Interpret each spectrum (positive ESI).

{"spectrum_id": "S1", "precursor_mz": 208.0599, "x": [133.0516, 134.0628, 144.0447, 162.0546, 163.0598, 179.0523, 190.0423, 208.0604], "rel": [3, 2, 7, 100, 10, 3, 3, 59], "annotation": ["", "", "C9H6NO+", "C9H8NO2+", "", "", "", "C10H10NO4+ (precursor)"]}
Assignment: Likely formula C10H9NO4 ([M+H]+, ion C10H10NO4+). A better scan would help confirm this. Eluted at 1.9 min.
Structure candidates for C10H9NO4 [M+H]+, most likely first: 0.07 2-(6-hydroxy-2-oxo-1,3-dihydroindol-3-yl)acetic acid, O=C(O)CC1C(=O)Nc2cc(O)ccc21; 0.06 2-(7-hydroxy-2-oxo-1,3-dihydroindol-3-yl)acetic acid, O=C(O)CC1C(=O)Nc2c(O)cccc21; 0.04 2-(5-hydroxy-2-oxo-1,3-dihydroindol-3-yl)acetic acid, O=C(O)CC1C(=O)Nc2ccc(O)cc21 (in silico); 0.83 not listed

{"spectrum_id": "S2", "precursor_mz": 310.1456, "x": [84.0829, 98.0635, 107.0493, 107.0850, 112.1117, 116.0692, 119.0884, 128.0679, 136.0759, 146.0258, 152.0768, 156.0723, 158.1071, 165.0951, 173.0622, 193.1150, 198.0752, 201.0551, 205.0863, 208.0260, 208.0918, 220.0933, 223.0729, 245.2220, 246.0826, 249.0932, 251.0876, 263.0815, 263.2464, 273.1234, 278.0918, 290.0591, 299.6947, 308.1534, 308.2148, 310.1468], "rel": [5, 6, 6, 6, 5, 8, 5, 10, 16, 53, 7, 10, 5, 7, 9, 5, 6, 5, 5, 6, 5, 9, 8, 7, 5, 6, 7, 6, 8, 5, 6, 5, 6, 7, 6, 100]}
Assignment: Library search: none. No formula scored well. Low-mass fragments fit 136.0759 C8H10NO+, 112.1117 C7H14N+, 107.0850 C8H11+, 107.0493 C7H7O+. Possible markers: 136.0759 (tyrosine immonium). Eluted at 2.1 min.

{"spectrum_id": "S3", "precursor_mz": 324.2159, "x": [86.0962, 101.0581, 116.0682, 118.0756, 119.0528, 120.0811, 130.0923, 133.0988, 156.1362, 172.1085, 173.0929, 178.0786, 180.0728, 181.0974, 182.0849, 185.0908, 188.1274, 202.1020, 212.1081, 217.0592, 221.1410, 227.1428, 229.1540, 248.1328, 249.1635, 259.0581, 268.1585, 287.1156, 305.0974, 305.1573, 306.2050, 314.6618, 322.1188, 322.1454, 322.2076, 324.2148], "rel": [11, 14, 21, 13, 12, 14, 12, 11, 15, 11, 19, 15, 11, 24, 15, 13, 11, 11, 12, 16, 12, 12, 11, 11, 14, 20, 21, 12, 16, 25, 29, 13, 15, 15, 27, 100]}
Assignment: Best ion formula, uncertain: C18H30NO4+. Much of the strong signal is not assigned to this ion. Eluted at 2.1 min.

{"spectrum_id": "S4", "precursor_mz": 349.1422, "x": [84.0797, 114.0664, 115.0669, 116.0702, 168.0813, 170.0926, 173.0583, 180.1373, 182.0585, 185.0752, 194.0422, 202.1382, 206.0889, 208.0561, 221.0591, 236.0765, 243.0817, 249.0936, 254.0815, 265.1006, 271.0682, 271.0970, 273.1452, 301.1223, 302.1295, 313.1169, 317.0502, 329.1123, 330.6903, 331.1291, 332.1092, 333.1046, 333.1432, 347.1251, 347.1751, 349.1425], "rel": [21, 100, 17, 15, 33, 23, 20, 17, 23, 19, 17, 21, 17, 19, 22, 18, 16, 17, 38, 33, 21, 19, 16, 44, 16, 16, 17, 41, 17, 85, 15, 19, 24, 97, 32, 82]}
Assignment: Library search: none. No formula scored well. Low-mass fragments fit 116.0702 C5H10NO2+, 84.0797 C5H10N+. Possible markers: 84.0797 (lysine or pipecolate immonium). Eluted at 2.1 min.

{"spectrum_id": "S5", "precursor_mz": 231.1123, "x": [84.0830, 105.0714, 110.1038, 118.0864, 120.0799, 127.0943, 130.0480, 130.0652, 143.0683, 144.0792, 146.0637, 149.1329, 154.0679, 157.0885, 158.0961, 160.0712, 164.0705, 166.1544, 167.0721, 168.0806, 169.0894, 170.1001, 174.0827, 185.0042, 185.1071, 187.0669, 188.0710, 197.1192, 198.1117, 199.0420, 202.0832, 208.0759, 214.0830, 215.0844, 221.1647, 231.1109], "rel": [3, 2, 3, 3, 5, 4, 2, 7, 7, 3, 7, 3, 3, 7, 77, 3, 3, 3, 3, 16, 3, 3, 3, 3, 3, 4, 14, 6, 3, 3, 3, 3, 24, 3, 3, 100], "annotation": ["", "", "", "", "C8H10N+", "", "", "C9H8N+", "", "", "", "", "", "", "C11H12N+", "", "", "", "", "C12H10N+", "", "", "", "", "C12H13N2+", "", "", "", "", "", "", "", "", "", "", "C13H15N2O2+ (precursor)"]}
Assignment: Likely formula C13H14N2O2 ([M+H]+, ion C13H15N2O2+). A better scan would help confirm this. Eluted at 2.1 min.

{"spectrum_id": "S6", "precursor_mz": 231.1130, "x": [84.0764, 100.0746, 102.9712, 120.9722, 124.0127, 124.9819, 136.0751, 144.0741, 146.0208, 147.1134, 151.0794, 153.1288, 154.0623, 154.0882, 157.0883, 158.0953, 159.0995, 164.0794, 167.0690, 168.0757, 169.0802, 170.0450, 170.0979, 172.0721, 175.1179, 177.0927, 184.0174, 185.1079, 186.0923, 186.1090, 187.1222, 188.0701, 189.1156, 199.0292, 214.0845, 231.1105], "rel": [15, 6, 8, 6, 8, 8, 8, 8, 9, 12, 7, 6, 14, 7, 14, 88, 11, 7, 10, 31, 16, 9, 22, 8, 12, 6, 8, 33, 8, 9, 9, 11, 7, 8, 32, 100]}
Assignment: Likely formula C13H14N2O2 ([M+H]+, ion C13H15N2O2+). Eluted at 2.1 min.

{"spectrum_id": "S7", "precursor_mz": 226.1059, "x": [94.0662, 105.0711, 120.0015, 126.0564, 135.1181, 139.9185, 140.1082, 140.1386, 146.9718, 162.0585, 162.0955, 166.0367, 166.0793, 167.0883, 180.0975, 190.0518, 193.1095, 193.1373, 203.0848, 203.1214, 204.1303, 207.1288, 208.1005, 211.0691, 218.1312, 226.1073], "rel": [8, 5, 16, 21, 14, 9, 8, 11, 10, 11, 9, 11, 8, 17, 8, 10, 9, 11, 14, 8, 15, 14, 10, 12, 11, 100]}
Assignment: Best ion formula, uncertain: C11H16NO4+. A better scan would help confirm this. Eluted at 2.1 min.

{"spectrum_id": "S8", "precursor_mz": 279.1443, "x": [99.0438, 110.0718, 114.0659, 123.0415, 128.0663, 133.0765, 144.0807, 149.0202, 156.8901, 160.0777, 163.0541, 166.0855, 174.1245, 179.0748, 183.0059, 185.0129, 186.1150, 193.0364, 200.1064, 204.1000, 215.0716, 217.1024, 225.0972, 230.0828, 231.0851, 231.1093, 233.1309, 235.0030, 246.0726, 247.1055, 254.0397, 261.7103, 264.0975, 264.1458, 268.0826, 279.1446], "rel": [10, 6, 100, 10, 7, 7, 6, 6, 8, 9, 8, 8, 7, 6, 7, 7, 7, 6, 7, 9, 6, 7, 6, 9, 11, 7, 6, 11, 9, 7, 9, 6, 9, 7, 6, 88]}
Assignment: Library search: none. No formula scored well. Low-mass fragments fit 144.0807 C10H10N+, 99.0438 C5H7O2+. Eluted at 2.0 min.

{"spectrum_id": "S9", "precursor_mz": 295.1646, "x": [87.0446, 101.0615, 116.0719, 130.0659, 132.0727, 133.0781, 136.0770, 164.0716, 171.1333, 172.0283, 177.1001, 189.0609, 189.0892, 191.8483, 195.1126, 196.1199, 197.1264, 201.1219, 208.0886, 220.1282, 224.9849, 234.1496, 243.1449, 244.0448, 248.1006, 249.1554, 252.9779, 261.1635, 275.2560, 277.1138, 278.1035, 278.1654, 282.0320, 293.1529, 293.1855, 295.1643], "rel": [1, 2, 1, 1, 1, 3, 1, 2, 1, 1, 2, 1, 1, 1, 14, 2, 1, 1, 1, 1, 1, 1, 1, 1, 1, 1, 1, 1, 1, 1, 1, 1, 1, 1, 2, 100], "annotation": ["C4H7O2+", "", "", "", "", "", "", "", "", "", "", "", "", "", "C10H15N2O2+", "C10H16N2O2+•", "", "C9H17N2O3+", "", "", "", "", "", "", "", "", "", "", "", "", "", "", "", "", "", "C15H23N2O4+ (precursor)"]}
Assignment: Likely formula C15H22N2O4 ([M+H]+, ion C15H23N2O4+). Eluted at 2.0 min.

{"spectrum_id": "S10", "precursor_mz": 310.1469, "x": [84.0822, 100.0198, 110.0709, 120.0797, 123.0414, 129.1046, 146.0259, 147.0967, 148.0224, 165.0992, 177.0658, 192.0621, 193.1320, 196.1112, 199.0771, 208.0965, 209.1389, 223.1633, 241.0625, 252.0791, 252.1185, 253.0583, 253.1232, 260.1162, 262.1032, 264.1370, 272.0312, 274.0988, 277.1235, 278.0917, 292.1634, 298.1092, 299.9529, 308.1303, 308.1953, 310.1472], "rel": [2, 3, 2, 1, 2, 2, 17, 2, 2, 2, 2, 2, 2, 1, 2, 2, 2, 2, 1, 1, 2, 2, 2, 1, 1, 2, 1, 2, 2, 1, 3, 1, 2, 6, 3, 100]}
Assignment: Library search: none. No formula scored well. Low-mass fragments fit 120.0797 C8H10N+, 110.0709 C5H8N3+. Eluted at 2.1 min.

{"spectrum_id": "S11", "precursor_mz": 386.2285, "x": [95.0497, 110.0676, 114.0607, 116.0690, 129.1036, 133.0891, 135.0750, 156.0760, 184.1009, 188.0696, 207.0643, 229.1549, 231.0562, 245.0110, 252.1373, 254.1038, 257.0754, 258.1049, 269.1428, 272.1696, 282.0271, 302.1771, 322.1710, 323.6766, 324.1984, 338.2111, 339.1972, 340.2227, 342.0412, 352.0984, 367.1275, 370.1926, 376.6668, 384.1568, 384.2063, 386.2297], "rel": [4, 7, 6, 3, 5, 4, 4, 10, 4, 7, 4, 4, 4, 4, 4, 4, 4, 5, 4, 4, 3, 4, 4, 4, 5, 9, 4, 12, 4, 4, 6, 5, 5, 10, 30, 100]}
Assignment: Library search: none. No formula scored well. Losses from the precursor: CH2O2 to 340.2227. Low-mass fragments fit 156.0760 C6H10N3O2+. Eluted at 2.0 min.

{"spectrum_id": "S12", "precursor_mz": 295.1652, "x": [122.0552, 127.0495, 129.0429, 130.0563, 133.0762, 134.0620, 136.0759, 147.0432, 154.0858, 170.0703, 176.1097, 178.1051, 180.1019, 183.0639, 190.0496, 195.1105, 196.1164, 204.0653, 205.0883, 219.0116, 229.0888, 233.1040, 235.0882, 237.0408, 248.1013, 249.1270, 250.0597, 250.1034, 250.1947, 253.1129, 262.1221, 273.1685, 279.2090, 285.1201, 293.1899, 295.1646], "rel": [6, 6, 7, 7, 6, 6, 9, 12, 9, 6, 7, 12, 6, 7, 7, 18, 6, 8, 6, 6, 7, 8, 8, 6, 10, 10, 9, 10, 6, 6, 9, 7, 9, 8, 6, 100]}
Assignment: Best ion formula, uncertain: C15H23N2O4+. A better scan would help confirm this. Eluted at 2.1 min.

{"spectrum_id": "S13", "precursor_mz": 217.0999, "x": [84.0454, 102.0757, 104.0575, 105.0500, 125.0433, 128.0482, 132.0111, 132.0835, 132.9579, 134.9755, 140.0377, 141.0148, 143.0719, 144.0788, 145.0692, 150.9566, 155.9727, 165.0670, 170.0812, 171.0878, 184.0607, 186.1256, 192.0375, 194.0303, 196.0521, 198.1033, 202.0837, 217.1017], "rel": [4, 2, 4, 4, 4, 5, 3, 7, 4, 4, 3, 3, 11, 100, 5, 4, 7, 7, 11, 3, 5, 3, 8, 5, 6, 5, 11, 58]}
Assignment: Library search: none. No formula scored well. Eluted at 2.0 min.

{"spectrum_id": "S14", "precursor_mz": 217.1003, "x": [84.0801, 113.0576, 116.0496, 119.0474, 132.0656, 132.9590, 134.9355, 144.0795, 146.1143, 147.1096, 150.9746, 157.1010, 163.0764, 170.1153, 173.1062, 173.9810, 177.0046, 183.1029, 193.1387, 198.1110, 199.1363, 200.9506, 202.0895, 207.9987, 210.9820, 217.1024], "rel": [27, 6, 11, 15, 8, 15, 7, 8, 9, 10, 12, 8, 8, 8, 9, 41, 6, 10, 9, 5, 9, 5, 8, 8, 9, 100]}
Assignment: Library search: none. No formula scored well. Low-mass fragments fit 84.0801 C5H10N+. Possible markers: 84.0801 (lysine or pipecolate immonium). Eluted at 2.1 min.

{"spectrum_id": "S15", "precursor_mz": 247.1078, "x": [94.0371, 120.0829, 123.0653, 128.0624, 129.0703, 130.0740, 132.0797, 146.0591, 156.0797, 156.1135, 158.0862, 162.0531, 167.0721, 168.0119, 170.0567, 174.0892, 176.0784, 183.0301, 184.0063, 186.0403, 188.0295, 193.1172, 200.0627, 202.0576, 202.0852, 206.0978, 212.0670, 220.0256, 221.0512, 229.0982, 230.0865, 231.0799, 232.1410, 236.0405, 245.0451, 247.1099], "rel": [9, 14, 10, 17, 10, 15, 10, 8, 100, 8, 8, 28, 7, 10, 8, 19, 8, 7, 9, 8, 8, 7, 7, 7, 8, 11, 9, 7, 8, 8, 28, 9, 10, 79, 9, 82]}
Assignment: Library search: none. No formula scored well. Low-mass fragments fit 156.0797 C11H10N+, 132.0797 C9H10N+. Eluted at 2.0 min.

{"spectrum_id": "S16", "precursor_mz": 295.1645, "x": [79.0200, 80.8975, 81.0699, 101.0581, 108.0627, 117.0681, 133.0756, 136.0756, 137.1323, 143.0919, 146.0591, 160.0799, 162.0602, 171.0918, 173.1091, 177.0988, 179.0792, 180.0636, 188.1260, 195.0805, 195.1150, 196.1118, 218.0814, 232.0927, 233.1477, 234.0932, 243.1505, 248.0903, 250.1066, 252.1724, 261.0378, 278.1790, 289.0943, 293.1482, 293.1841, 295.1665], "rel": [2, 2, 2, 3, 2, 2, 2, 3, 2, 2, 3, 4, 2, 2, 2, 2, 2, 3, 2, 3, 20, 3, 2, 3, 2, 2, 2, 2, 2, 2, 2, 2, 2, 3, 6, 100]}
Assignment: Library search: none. No formula scored well. Low-mass fragments fit 143.0919 C5H11N4O+, 137.1323 C10H17+, 136.0756 C8H10NO+, 133.0756 C8H9N2+, 81.0699 C6H9+. Possible markers: 136.0756 (tyrosine immonium). Eluted at 2.1 min.

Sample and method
Source: Mus musculus
Instrument: Bruker impact HD (Q-TOF)
Study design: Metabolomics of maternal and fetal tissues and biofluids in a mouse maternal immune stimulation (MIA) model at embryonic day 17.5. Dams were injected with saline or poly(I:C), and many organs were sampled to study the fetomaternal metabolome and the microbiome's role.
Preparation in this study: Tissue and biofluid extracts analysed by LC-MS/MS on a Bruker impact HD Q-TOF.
Time: embryonic day 17.5
Project: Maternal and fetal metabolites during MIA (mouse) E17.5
Keywords: Microbiome, pregnancy, fetomaternal
